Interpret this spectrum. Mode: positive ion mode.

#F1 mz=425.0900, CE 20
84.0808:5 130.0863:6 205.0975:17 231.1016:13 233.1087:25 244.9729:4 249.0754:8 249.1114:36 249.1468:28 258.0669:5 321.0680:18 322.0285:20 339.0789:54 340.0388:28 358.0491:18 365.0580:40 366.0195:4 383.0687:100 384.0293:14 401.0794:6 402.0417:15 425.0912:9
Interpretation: Small ions: 130.0863 C6H12NO2+, 84.0808 C5H10N+.

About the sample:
Source given for the study: Homo sapiens
Title: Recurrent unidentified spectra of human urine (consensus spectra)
